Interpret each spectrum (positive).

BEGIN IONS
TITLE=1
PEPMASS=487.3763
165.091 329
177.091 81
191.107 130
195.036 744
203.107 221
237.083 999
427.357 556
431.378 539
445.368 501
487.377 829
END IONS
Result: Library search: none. No confident formula. Precursor loses C2H2O to 445.368, C2H4O2 to 427.357. Retention 10.9 min.

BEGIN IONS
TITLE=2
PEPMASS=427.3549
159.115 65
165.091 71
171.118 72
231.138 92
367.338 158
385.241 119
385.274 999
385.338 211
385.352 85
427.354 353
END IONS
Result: Best ion formula, uncertain: C29H47O2+. This ion alone may not settle the call. Much of the strong signal is not assigned to this ion. Retention 5.0 min.

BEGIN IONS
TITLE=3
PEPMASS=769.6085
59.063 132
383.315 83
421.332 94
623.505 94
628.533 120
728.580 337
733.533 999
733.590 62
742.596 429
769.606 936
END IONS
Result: Best ion formula, uncertain: C47H81N2O6+. This ion alone may not settle the call. Retention 8.4 min.

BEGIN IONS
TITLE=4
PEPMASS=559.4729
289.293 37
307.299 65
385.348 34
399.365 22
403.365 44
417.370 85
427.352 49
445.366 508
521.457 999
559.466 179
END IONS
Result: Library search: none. Ranked ion formulas (unconfirmed): C36H63O4+ 0.40. Retention 10.1 min.

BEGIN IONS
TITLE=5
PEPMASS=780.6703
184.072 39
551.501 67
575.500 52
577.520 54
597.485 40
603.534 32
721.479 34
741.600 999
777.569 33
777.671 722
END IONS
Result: Best ion formula, uncertain: C47H90NO7+. This ion alone may not settle the call. Much of the strong signal is not assigned to this ion. Retention 9.2 min.

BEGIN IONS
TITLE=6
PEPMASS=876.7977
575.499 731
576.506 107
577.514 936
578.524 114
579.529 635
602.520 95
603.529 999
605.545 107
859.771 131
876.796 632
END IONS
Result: Ion formula C55H106NO6+; adduct and structure open. A better scan would help confirm this. Retention 10.7 min.

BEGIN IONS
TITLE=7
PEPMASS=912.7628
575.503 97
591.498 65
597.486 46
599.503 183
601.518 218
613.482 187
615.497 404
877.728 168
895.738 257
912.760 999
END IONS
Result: Best ion formula, uncertain: C57H102NO7+. Retention 9.3 min.
Peaks:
912.760 = C57H102NO7+ (precursor)
895.738 = C57H99O7+ (loss of NH3)
877.728 = C57H97O6+ (loss of H2O + NH3)
615.497 = C39H67O5+
613.482 = C39H65O5+
601.518 = C39H69O4+
599.503 = C39H67O4+
597.486 = C39H65O4+
591.498 = C37H67O5+
575.503 = C37H67O4+

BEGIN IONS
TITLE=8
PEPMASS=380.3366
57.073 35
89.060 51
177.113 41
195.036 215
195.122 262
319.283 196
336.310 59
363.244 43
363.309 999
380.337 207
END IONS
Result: [M+NH4]+ of C20H42O5; probably 3,6,9,12-Tetraoxatetracosan-1-ol, CCCCCCCCCCCCOCCOCCOCCOCCO or a near isomer. Retention 1.5 min.
Chance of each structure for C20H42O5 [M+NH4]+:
3,6,9,12-Tetraoxatetracosan-1-ol, CCCCCCCCCCCCOCCOCCOCCOCCO, p=80%
something else, p=20%
Peaks:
380.337 = C20H46NO5+ (precursor)
363.309 = C20H43O5+ (loss of NH3)
319.283 = C18H39O4+ (loss of C2H7NO)
195.122 = C8H19O5+ (loss of C12H27N)

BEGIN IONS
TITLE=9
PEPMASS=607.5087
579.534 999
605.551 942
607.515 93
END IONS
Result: Likely inorganic or metal-containing ion. Retention 6.3 min.

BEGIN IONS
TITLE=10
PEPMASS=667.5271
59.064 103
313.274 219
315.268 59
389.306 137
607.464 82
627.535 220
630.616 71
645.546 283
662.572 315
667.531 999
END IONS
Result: Best ion formula, uncertain: C41H72NaO5+. Retention 7.9 min.

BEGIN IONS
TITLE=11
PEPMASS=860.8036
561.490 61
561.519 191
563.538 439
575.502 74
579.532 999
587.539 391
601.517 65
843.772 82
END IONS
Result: Best ion formula, uncertain: C55H106NO5+. Retention 10.7 min.
Peaks:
587.539 = C39H71O3+
579.532 = C37H71O4+
575.502 = C37H67O4+
563.538 = C37H71O3+
561.490 = C36H65O4+

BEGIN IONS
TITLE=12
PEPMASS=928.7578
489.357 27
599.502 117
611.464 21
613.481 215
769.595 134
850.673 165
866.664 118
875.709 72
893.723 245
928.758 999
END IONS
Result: Best ion formula, uncertain: C57H102NO8+. Retention 8.3 min.
Peaks:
928.758 = C57H102NO8+ (precursor)
893.723 = C57H97O7+ (loss of H2O + NH3)
875.709 = C57H95O6+ (loss of 2 H2O + NH3)
850.673 = C54H90O7+•
769.595 = C48H81O7+ (loss of C9H21NO)
613.481 = C39H65O5+
611.464 = C39H63O5+
599.502 = C39H67O4+
489.357 = C30H49O5+

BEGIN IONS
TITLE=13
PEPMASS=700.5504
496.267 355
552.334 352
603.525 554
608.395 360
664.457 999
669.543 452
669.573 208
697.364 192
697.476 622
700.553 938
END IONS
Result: Best ion formula, uncertain: C43H74NO6+. A better scan would help confirm this. Much of the strong signal is not assigned to this ion. Retention 7.7 min.

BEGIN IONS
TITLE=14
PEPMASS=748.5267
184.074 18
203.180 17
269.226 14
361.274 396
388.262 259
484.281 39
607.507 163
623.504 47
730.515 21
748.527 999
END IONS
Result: Tentatively the lipid PE O-38:7 (C43H74NO7P, [M+H]+). Retention 6.3 min.
Peaks:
748.527 = C43H75NO7P+ (precursor)
730.515 = C43H73NO6P+ (loss of H2O)
484.281 = C25H43NO6P+
361.274 = C23H37O3+
203.180 = C15H23+
184.074 = C5H15NO4P+

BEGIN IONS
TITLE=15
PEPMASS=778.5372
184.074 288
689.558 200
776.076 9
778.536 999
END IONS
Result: Likely formula C44H76NO8P ([M+H]+, ion C44H77NO8P+). Retention 5.5 min.
Peaks:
778.536 = C44H77NO8P+ (precursor)
184.074 = C5H15NO4P+

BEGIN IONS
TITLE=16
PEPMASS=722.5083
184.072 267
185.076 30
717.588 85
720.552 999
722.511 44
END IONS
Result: Best ion formula, uncertain: C41H73NO7P+. A better scan would help confirm this. Much of the strong signal is not assigned to this ion. Retention 6.2 min.

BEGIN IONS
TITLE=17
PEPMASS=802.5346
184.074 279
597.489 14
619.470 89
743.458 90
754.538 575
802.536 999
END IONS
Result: Best ion formula, uncertain: C46H77NO8P+. Retention 5.6 min.

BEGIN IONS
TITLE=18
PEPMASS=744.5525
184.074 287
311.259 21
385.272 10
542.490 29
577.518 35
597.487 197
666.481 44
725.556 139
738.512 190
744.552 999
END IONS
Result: Best ion formula, uncertain: C41H79NO8P+. Likely class: Glycerophospholipids. Retention 5.8 min.
Peaks:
744.552 = C41H79NO8P+ (precursor)
577.518 = C37H69O4+ (loss of C4H10NO4P)
311.259 = C19H35O3+
184.074 = C5H15NO4P+

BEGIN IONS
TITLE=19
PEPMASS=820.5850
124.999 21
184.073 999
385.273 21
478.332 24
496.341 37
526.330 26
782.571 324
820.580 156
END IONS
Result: Best ion formula, uncertain: C47H83NO8P+. Retention 6.2 min.
Peaks:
820.580 = C47H83NO8P+ (precursor)
782.571 = C44H81NO8P+ (loss of C3H2)
184.073 = C5H15NO4P+

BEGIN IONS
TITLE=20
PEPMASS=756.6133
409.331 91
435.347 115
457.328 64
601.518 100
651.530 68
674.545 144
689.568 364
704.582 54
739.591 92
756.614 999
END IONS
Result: Best ion formula, uncertain: C47H82NO6+. Retention 8.6 min.
Peaks:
756.614 = C47H82NO6+ (precursor)
739.591 = C47H79O6+ (loss of NH3)
704.582 = C43H78NO6+ (loss of C4H4)
689.568 = C43H77O6+ (loss of C4H5N)
674.545 = C42H74O6+•
601.518 = C39H69O4+ (loss of C8H13NO2)
435.347 = C27H47O4+
409.331 = C25H45O4+

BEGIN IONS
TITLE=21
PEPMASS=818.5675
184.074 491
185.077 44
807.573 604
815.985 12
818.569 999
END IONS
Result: Best ion formula, uncertain: C47H81NO8P+. Retention 5.9 min.

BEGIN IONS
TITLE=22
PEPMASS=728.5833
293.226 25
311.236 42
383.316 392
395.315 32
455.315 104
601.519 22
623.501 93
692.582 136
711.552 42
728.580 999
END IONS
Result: Likely formula C45H74O6 ([M+NH4]+, ion C45H78NO6+). Retention 8.4 min.
Peaks:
728.580 = C45H78NO6+ (precursor)
623.501 = C41H67O4+ (loss of C4H11NO2)
601.519 = C39H69O4+ (loss of C6H9NO2)
455.315 = C29H43O4+
395.315 = C24H43O4+
383.316 = C23H43O4+
311.236 = C22H31O+
293.226 = C22H29+

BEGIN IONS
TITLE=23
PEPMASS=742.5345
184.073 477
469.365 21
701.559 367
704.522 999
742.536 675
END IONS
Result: Best ion formula, uncertain: C41H77NO8P+. Retention 5.4 min.
Peaks:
742.536 = C41H77NO8P+ (precursor)
704.522 = C38H75NO8P+ (loss of C3H2)
184.073 = C5H15NO4P+

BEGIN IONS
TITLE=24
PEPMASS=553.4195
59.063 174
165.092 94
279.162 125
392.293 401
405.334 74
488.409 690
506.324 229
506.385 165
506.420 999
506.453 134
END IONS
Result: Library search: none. Ranked ion formulas (unconfirmed): C31H57N2O6+ 0.27. Retention 4.1 min.

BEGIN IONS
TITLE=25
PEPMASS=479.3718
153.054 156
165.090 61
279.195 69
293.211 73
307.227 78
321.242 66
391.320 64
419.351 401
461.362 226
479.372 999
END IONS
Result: Likely formula C29H50O5 ([M+H]+, ion C29H51O5+). Retention 4.1 min.
Peaks:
479.372 = C29H51O5+ (precursor)
461.362 = C29H49O4+ (loss of H2O)
419.351 = C27H47O3+ (loss of C2H4O2)
391.320 = C25H43O3+ (loss of C4H8O2)
321.242 = C20H33O3+ (loss of C9H18O2)
307.227 = C19H31O3+ (loss of C10H20O2)
293.211 = C18H29O3+ (loss of C11H22O2)
279.195 = C17H27O3+
165.090 = C10H13O2+
153.054 = C8H9O3+

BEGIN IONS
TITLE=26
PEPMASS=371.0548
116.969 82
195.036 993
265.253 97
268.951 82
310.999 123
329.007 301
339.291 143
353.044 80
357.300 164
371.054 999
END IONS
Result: Likely metal adduct ion. A better scan would help confirm this. Retention 2.9 min.

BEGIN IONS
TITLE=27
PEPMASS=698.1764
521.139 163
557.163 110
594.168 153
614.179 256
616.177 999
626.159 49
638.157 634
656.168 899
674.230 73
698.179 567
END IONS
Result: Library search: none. No confident formula. Precursor loses C2H2O to 656.168, C2H4O2 to 638.157. Retention 0.8 min.

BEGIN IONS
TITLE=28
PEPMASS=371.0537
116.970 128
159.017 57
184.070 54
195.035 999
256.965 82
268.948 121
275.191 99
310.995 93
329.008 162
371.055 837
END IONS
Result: Likely metal adduct ion. Retention 2.0 min.

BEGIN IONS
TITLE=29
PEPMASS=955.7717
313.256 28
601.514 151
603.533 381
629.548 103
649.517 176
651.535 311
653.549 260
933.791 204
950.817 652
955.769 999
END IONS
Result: Best ion formula, uncertain: C61H104NaO6+. Retention 10.3 min.
Peaks:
955.769 = C61H104NaO6+ (precursor)
601.514 = C37H70NaO4+

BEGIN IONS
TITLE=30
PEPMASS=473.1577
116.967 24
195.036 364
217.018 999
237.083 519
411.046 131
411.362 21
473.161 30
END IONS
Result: Possibly a dimer of the ion at 237.083. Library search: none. Ranked ion formulas (unconfirmed): C21H30O10P+ 0.23. Retention 11.1 min.

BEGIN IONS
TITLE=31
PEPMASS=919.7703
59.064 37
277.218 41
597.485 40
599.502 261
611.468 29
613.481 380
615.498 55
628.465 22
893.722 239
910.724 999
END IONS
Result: Best ion formula, uncertain: C56H104NO8+. The selected precursor is its M+1 isotope peak. Retention 8.9 min.

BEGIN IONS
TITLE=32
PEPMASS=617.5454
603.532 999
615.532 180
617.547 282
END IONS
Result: Best ion formula, uncertain: C38H74NaO4+. Retention 10.5 min.
Chance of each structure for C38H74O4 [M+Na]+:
Glycol distearate, CCCCCCCCCCCCCCCCCC(=O)OCCOC(=O)CCCCCCCCCCCCCCCCC, p=26%
something else, p=74%
Peaks:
617.547 = C38H74NaO4+ (precursor)
603.532 = C37H72NaO4+ (loss of CH2)

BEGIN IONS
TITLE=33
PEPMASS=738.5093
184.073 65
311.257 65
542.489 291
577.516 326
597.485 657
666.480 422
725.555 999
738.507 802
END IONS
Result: Ion formula C41H73NO8P+; adduct and structure open. Retention 5.8 min.

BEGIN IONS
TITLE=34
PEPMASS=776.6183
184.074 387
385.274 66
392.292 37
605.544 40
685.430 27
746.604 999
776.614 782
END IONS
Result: Tentatively the lipid PC 35:0 (C43H86NO8P, [M+H]+). A better scan would help confirm this. Retention 7.6 min.
Peaks:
776.614 = C43H87NO8P+ (precursor)
746.604 = C42H85NO7P+ (loss of CH2O)
184.074 = C5H15NO4P+

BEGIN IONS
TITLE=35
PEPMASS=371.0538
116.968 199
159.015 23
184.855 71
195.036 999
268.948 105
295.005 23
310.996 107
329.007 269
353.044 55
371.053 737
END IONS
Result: Likely metal adduct ion. Retention 10.7 min.

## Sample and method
Organism or sample type: Rattus norvegicus
Preparation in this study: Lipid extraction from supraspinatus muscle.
This injection: health: rotator cuff tear; time: 60 days after surgery; setting: right shoulder; material: supraspinatus muscle
Data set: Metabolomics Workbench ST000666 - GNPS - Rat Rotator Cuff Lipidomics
Tags: Metabolomics Workbench, ST000666, MS analysis
MassIVE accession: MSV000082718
